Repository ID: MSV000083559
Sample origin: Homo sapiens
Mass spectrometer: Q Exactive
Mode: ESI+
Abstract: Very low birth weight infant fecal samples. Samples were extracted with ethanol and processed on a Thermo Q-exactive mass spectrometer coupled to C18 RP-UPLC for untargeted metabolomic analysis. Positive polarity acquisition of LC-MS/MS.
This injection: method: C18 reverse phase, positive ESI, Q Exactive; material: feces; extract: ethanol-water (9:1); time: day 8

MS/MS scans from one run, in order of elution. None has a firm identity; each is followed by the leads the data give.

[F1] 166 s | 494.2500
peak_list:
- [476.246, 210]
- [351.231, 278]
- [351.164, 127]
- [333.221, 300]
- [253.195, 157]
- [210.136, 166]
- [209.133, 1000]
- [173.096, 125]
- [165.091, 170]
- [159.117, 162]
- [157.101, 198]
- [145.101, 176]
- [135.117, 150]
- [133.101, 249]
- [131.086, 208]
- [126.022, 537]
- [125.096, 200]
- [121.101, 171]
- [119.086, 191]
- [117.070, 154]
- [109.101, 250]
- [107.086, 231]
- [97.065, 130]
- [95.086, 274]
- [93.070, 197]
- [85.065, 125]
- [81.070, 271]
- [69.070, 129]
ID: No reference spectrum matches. No formula scored well. Low-mass fragments fit 159.117 C12H15+, 157.101 C12H13+, 145.101 C11H13+, 135.117 C10H15+, 133.101 C10H13+, 131.086 C10H11+, 121.101 C9H13+, 119.086 C9H11+, 117.070 C9H9+, 109.101 C8H13+, 107.086 C8H11+, 95.086 C7H11+, 93.070 C7H9+, 81.070 C6H9+, 69.070 C5H9+.

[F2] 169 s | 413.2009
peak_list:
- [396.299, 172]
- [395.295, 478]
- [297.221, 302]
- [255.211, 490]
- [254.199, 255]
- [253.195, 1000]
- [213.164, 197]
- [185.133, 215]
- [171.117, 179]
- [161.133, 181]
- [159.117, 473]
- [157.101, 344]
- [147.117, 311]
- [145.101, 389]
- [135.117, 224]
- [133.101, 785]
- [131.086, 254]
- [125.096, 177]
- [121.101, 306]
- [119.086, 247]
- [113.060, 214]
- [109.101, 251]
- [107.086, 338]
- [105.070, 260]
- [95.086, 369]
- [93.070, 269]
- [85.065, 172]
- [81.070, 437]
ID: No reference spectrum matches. Candidate ion formulas, none certain: C22H29N4O2S+ 0.13. Low-mass fragments fit 171.117 C13H15+, 161.133 C12H17+, 159.117 C12H15+, 157.101 C12H13+, 147.117 C11H15+, 145.101 C11H13+, 135.117 C10H15+, 133.101 C10H13+, 131.086 C10H11+, 121.101 C9H13+, 119.086 C9H11+, 109.101 C8H13+, 107.086 C8H11+, 105.070 C8H9+, 95.086 C7H11+, 93.070 C7H9+, 81.070 C6H9+.

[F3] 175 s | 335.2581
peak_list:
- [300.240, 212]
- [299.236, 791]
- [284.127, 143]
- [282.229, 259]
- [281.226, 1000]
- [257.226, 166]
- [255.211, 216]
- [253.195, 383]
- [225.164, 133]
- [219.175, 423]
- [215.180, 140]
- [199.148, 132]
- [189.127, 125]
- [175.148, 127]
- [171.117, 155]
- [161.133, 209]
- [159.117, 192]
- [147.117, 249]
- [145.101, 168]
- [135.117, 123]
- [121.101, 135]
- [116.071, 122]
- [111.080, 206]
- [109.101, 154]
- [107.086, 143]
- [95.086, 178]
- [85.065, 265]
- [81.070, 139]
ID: C21H35O3+; most likely C21H34O3 as [M+H]+. No structure assigned.
Peak assignments: 81.070: C6H9+; 85.065: C5H9O+; 95.086: C7H11+; 107.086: C8H11+; 109.101: C8H13+; 111.080: C7H11O+; 121.101: C9H13+; 135.117: C10H15+; 145.101: C11H13+; 147.117: C11H15+; 159.117: C12H15+; 161.133: C12H17+; 171.117: C13H15+; 175.148: C13H19+; 189.127: C13H17O+; 215.180: C16H23+; 219.175: C15H23O+; 253.195: C19H25+; 255.211: C19H27+; 257.226: C19H29+; 281.226: C21H29+; 299.236: C21H31O+
Possible structures for C21H34O3 [M+H]+ (probability): CC(=O)C1CCC2C3CC(O)C4CC(O)CCC4(C)C3CCC12C, p=0.17; 5alpha-pregnan-3alpha,11beta-diol-20-one, CC(=O)C1CCC2C3CCC4CC(O)CCC4(C)C3C(O)CC12C, p=0.15; CC(=O)C1(O)CCC2C3CCC4CC(O)CCC4(C)C3CCC21C, p=0.12; 3alpha,12alpha-Dihydroxy-5beta-pregnan-20-one, CC(=O)C1CCC2C3CCC4CC(O)CCC4(C)C3CC(O)C12C, p=0.09; CC(=O)C1CC(O)C2C3CCC4CCCCC4(C)C3CC(O)C12C, p=0.04; something else, p=0.43

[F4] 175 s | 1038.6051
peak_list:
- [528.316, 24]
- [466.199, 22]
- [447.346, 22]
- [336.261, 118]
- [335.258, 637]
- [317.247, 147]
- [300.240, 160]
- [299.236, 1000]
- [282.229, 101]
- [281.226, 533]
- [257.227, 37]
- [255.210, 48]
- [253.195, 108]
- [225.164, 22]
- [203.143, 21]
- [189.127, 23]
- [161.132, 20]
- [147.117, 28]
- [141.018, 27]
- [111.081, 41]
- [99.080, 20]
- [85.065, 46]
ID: C54H88NO18+; most likely C27H42O9 as [2M+NH4]+. No structure assigned. This ion alone may not settle the call.
Peak assignments: 85.065: C5H9O+; 111.081: C7H11O+; 253.195: C19H25+; 255.210: C19H27+; 281.226: C21H29+; 299.236: C21H31O+; 317.247: C21H33O2+; 335.258: C21H35O3+

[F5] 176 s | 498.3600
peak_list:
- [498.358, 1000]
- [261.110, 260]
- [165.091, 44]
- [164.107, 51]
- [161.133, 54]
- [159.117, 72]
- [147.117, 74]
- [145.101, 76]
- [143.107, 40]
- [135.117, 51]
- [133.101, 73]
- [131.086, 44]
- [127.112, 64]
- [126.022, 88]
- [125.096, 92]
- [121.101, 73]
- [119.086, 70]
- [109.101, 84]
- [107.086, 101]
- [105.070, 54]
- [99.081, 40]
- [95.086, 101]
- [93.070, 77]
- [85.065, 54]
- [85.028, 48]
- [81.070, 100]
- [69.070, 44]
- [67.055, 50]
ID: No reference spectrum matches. No formula scored well. Low-mass fragments fit 161.133 C12H17+, 159.117 C12H15+, 147.117 C11H15+, 145.101 C11H13+, 143.107 C8H15O2+, 135.117 C10H15+, 133.101 C10H13+, 131.086 C10H11+, 121.101 C9H13+, 119.086 C9H11+, 109.101 C8H13+, 107.086 C8H11+, 105.070 C8H9+, 95.086 C7H11+, 93.070 C7H9+, 85.028 C4H5O2+, 81.070 C6H9+, 69.070 C5H9+, 67.055 C5H7+.

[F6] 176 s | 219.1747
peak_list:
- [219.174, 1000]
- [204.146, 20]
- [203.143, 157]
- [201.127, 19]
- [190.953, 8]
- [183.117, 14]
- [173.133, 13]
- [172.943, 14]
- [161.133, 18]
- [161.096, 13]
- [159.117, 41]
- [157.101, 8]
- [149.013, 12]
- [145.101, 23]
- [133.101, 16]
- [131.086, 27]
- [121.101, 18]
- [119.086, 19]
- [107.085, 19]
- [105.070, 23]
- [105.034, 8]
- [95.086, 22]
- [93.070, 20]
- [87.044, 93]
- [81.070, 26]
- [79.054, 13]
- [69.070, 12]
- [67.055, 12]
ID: Likely 3,5-Di-tert-butyl-4-hydroxybenzyl alcohol, CC(C)(C)c1cc(CO)cc(C(C)(C)C)c1O (C15H24O2, [M+H-H2O]+).
Peak assignments: 67.055: C5H7+; 69.070: C5H9+; 79.054: C6H7+; 81.070: C6H9+; 93.070: C7H9+; 95.086: C7H11+; 105.034: C7H5O+; 105.070: C8H9+; 107.085: C8H11+; 119.086: C9H11+; 121.101: C9H13+; 131.086: C10H11+; 133.101: C10H13+; 145.101: C11H13+; 157.101: C12H13+; 159.117: C12H15+; 161.096: C11H13O+; 161.133: C12H17+; 173.133: C13H17+; 203.143: C14H19O+; 219.174: precursor
Possible structures for C15H24O2 [M+H-H2O]+ (probability): 3,5-Di-tert-butyl-4-hydroxybenzyl alcohol, CC(C)(C)c1cc(CO)cc(C(C)(C)C)c1O, p=0.80; something else, p=0.20

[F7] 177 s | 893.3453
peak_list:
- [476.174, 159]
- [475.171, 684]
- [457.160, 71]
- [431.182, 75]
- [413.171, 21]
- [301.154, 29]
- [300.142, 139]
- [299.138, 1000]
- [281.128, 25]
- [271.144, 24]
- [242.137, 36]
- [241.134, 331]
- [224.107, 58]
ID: C44H53N4O16+; most likely C44H52N4O16 as [M+H]+. No structure assigned.
Peak assignments: 224.107: C15H14NO+; 241.134: C15H17N2O+; 299.138: C17H19N2O3+
Possible structures for C44H52N4O16 [M+H]+ (probability): C=CC1=C(C)C(=Cc2c(C)c(CCC(=O)O)c(Cc3[nH]c(C=C4NC(=O)C(C)=C4C=C)c(C)c3CCC(=O)OC3OCC(O)C(O)C3O)n2C2OC(C(=O)O)C(O)C(O)C2O)NC1=O (in silico), p=0.04; C=CC1=C(C)C(=Cc2[nH]c(Cc3[nH]c(C=C4NC(=O)C(C)=C4C=C)c(C)c3CCC(=O)OC3OCC(O)C(O)C3O)c(CCC(=O)OC3OC(C(=O)O)C(O)C(O)C3O)c2C)NC1=O (in silico), p=0.03; C=CC1=C(C)C(=Cc2c(C)c(CCC(=O)O)c(Cc3[nH]c(C=C4NC(=O)C(C)=C4C=C)c(C)c3CCC(=O)OC3OC(C(=O)O)C(O)C(O)C3O)n2C2OC(CO)C(O)C2O)NC1=O (in silico), p=0.03; something else, p=0.90

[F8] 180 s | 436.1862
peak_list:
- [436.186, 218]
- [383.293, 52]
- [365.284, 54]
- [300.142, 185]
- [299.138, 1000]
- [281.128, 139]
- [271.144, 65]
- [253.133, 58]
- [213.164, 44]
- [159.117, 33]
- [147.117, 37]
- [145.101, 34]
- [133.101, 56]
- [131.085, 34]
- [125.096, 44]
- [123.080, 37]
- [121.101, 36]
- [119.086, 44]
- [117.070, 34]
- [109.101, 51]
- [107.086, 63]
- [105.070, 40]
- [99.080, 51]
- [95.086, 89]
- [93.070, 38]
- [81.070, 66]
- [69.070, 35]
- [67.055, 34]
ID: C24H26N3O5+; most likely C24H25N3O5 as [M+H]+. No structure assigned.
Peak assignments: 81.070: C6H9+; 95.086: C7H11+; 99.080: C6H11O+; 107.086: C8H11+; 109.101: C8H13+; 119.086: C9H11+; 125.096: C8H13O+; 133.101: C10H13+; 213.164: C16H21+; 253.133: C16H17N2O+; 271.144: C16H19N2O2+; 281.128: C17H17N2O2+; 299.138: C17H19N2O3+; 436.186: precursor

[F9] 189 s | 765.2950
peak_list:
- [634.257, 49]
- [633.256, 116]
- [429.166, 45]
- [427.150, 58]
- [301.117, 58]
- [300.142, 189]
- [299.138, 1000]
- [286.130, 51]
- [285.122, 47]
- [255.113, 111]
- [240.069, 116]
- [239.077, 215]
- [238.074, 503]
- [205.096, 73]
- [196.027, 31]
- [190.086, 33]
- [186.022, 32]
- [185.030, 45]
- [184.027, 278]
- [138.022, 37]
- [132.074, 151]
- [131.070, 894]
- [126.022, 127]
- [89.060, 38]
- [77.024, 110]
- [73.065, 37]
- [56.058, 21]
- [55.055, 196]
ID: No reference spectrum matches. No formula scored well. Mass differences fit C5H8O4 to 633.256. Low-mass fragments fit 77.024 C2H5O3+, 55.055 C4H7+.

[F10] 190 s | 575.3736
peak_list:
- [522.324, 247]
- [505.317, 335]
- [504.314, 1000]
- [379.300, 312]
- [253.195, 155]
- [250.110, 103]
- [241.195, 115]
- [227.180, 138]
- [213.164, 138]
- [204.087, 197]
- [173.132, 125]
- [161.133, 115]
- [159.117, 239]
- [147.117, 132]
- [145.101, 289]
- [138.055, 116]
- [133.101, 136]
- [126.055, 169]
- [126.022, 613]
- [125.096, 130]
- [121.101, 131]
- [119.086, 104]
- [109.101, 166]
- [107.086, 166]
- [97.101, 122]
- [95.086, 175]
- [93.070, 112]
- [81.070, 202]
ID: Tentatively CC(CCCC(C)C1CCC2C3C(O)CC4CC(O)CCC4(C)C3CC(O)C12C)C(=O)NCCS(=O)(=O)O or a related isomer (C29H51NO7S, [M+NH4]+).
Peak assignments: 81.070: C6H9+; 93.070: C7H9+; 95.086: C7H11+; 97.101: C7H13+; 107.086: C8H11+; 109.101: C8H13+; 119.086: C9H11+; 121.101: C9H13+; 125.096: C8H13O+; 126.022: C2H8NO3S+; 126.055: C6H8NO2+; 133.101: C10H13+; 138.055: C7H8NO2+; 145.101: C11H13+; 147.117: C11H15+; 159.117: C12H15+; 161.133: C12H17+; 173.132: C13H17+; 204.087: C8H14NO5+; 213.164: C16H21+; 227.180: C17H23+; 241.195: C18H25+; 250.110: C10H20NO4S+; 253.195: C19H25+; 504.314: C29H46NO4S+; 522.324: C29H48NO5S+
Possible structures for C29H51NO7S [M+NH4]+ (probability): CC(CCCC(C)C1CCC2C3C(O)CC4CC(O)CCC4(C)C3CC(O)C12C)C(=O)NCCS(=O)(=O)O, p=0.25; something else, p=0.75

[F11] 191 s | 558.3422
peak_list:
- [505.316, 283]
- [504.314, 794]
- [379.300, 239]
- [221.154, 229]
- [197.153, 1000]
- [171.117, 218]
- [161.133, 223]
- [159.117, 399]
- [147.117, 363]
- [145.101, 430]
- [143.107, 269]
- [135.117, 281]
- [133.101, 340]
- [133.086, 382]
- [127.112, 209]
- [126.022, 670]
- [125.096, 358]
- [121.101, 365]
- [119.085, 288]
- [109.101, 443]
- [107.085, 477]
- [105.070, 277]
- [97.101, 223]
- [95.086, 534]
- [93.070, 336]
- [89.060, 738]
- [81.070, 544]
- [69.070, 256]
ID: Best ion formula, uncertain: C29H52NO7S+. This ion alone may not settle the call.
Peak assignments: 69.070: C5H9+; 81.070: C6H9+; 93.070: C7H9+; 95.086: C7H11+; 97.101: C7H13+; 105.070: C8H9+; 107.085: C8H11+; 109.101: C8H13+; 119.085: C9H11+; 121.101: C9H13+; 125.096: C8H13O+; 126.022: C2H8NO3S+; 127.112: C8H15O+; 133.101: C10H13+; 135.117: C10H15+; 143.107: C8H15O2+; 145.101: C11H13+; 147.117: C11H15+; 159.117: C12H15+; 161.133: C12H17+; 171.117: C13H15+; 197.153: C12H21O2+; 221.154: C14H21O2+; 379.300: C27H39O+; 504.314: C29H46NO4S+

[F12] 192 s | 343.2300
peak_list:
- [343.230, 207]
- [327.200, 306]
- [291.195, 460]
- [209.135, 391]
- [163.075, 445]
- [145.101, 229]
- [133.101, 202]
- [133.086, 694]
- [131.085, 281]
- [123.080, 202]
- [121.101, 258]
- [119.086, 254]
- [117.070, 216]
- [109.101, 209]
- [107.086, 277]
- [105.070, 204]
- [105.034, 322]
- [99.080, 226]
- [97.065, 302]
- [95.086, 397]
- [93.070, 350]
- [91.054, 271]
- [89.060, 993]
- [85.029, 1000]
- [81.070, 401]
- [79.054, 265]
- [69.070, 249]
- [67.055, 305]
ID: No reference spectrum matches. No formula scored well. Low-mass fragments fit 133.101 C10H13+, 131.085 C10H11+, 121.101 C9H13+, 119.086 C9H11+, 117.070 C9H9+, 109.101 C8H13+, 107.086 C8H11+, 105.070 C8H9+, 95.086 C7H11+, 93.070 C7H9+, 91.054 C7H7+, 89.060 C4H9O2+, 85.029 C4H5O2+, 81.070 C6H9+, 79.054 C6H7+, 69.070 C5H9+, 67.055 C5H7+.

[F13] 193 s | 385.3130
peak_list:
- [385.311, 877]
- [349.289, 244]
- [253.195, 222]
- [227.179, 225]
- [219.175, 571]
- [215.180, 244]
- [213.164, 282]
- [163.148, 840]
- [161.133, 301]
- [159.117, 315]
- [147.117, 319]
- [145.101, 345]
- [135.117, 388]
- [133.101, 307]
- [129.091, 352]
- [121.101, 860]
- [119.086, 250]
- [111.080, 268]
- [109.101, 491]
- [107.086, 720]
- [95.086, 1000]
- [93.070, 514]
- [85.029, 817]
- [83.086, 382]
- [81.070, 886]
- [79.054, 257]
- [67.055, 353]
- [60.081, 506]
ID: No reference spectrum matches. No formula scored well. Low-mass fragments fit 163.148 C12H19+, 161.133 C12H17+, 159.117 C12H15+, 147.117 C11H15+, 145.101 C11H13+, 135.117 C10H15+, 133.101 C10H13+, 121.101 C9H13+, 119.086 C9H11+, 109.101 C8H13+, 107.086 C8H11+, 95.086 C7H11+, 93.070 C7H9+, 85.029 C4H5O2+, 83.086 C6H11+, 81.070 C6H9+, 79.054 C6H7+, 67.055 C5H7+, 60.081 C3H10N+.

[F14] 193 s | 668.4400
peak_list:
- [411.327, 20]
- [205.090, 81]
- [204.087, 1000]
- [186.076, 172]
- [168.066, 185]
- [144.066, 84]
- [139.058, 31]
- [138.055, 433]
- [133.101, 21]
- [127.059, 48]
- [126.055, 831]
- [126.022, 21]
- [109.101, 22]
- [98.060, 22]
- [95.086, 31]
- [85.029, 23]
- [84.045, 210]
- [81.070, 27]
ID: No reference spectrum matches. No formula scored well. Low-mass fragments fit 144.066 C6H10NO3+, 84.045 C4H6NO+.

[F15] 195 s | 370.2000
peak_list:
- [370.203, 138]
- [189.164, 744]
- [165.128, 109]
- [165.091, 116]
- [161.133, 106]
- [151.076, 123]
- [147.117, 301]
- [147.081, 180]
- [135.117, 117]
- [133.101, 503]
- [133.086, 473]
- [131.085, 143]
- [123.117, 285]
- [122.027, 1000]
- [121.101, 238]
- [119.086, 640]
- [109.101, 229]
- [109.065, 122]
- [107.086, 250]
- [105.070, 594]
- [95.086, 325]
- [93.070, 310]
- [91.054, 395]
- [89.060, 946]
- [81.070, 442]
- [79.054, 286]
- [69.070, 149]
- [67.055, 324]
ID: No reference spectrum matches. No formula scored well. Low-mass fragments fit 161.133 C12H17+, 147.117 C11H15+, 135.117 C10H15+, 133.101 C10H13+, 131.085 C10H11+, 123.117 C9H15+, 121.101 C9H13+, 119.086 C9H11+, 109.101 C8H13+, 107.086 C8H11+, 105.070 C8H9+, 95.086 C7H11+, 93.070 C7H9+, 91.054 C7H7+, 89.060 C4H9O2+, 81.070 C6H9+, 79.054 C6H7+, 69.070 C5H9+, 67.055 C5H7+.

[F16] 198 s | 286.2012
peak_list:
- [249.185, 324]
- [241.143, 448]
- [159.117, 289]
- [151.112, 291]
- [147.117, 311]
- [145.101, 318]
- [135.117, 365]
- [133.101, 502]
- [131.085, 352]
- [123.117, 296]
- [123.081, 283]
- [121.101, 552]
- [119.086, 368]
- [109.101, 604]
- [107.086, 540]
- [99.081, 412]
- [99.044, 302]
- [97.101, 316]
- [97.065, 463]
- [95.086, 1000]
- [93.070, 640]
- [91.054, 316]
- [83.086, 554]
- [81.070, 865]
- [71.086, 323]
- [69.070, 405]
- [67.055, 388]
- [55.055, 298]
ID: Best ion formula, uncertain: C15H28NO4+. The call may need more than this one scan.
Peak assignments: 55.055: C4H7+; 67.055: C5H7+; 69.070: C5H9+; 71.086: C5H11+; 81.070: C6H9+; 83.086: C6H11+; 91.054: C7H7+; 93.070: C7H9+; 95.086: C7H11+; 97.065: C6H9O+; 97.101: C7H13+; 99.044: C5H7O2+; 99.081: C6H11O+; 107.086: C8H11+; 109.101: C8H13+; 119.086: C9H11+; 121.101: C9H13+; 123.081: C8H11O+; 123.117: C9H15+; 131.085: C10H11+; 133.101: C10H13+; 135.117: C10H15+; 145.101: C11H13+; 147.117: C11H15+; 151.112: C10H15O+; 159.117: C12H15+; 241.143: C13H21O4+

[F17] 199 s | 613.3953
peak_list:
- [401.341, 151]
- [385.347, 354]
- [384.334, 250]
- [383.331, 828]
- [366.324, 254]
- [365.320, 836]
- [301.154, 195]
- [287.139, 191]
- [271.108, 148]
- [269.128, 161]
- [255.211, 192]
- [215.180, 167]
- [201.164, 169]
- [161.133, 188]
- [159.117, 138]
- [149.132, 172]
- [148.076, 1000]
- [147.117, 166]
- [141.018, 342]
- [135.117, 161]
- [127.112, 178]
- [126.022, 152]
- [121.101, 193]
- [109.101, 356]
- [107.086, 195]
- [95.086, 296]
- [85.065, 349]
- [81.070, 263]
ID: C33H57O10+; most likely C33H56O10 as [M+H]+. No structure assigned. Likely class: Steroids and steroid derivatives.
Peak assignments: 81.070: C6H9+; 85.065: C5H9O+; 95.086: C7H11+; 107.086: C8H11+; 109.101: C8H13+; 121.101: C9H13+; 127.112: C8H15O+; 135.117: C10H15+; 141.018: C6H5O4+; 147.117: C11H15+; 149.132: C11H17+; 159.117: C12H15+; 161.133: C12H17+; 201.164: C15H21+; 215.180: C16H23+; 255.211: C19H27+; 383.331: C27H43O+; 385.347: C27H45O+; 401.341: C27H45O2+

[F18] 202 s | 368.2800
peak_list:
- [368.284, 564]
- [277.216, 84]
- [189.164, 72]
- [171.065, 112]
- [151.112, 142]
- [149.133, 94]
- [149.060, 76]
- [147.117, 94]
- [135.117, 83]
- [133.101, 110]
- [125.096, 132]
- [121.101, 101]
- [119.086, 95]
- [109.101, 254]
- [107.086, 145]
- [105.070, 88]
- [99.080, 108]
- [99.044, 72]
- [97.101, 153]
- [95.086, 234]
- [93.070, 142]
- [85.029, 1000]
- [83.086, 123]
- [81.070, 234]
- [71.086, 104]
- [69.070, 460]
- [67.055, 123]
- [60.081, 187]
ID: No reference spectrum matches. Candidate ion formulas, none certain: C21H38NO4+ 0.83. If C21H38NO4+: fragments: 277.216 C18H29O2+, 189.164 C14H21+, 171.065 C8H11O4+, 151.112 C10H15O+, 149.133 C11H17+, 149.060 C9H9O2+, 147.117 C11H15+, 135.117 C10H15+, 133.101 C10H13+, 125.096 C8H13O+, 121.101 C9H13+, 119.086 C9H11+, 109.101 C8H13+, 107.086 C8H11+, 105.070 C8H9+, 99.080 C6H11O+, 99.044 C5H7O2+, 97.101 C7H13+, 95.086 C7H11+, 93.070 C7H9+, 85.029 C4H5O2+, 83.086 C6H11+, 81.070 C6H9+, 71.086 C5H11+, 69.070 C5H9+, 67.055 C5H7+.

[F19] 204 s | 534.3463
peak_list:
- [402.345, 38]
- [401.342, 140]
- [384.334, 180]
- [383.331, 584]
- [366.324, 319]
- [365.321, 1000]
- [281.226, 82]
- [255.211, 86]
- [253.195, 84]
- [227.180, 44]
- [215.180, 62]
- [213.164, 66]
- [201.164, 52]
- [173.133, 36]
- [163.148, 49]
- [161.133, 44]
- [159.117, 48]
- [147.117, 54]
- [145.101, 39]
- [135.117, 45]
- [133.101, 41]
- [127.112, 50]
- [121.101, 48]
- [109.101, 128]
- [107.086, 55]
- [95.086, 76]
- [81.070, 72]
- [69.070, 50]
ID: Best ion formula, uncertain: C27H52NO7S+. A better scan would help confirm this.
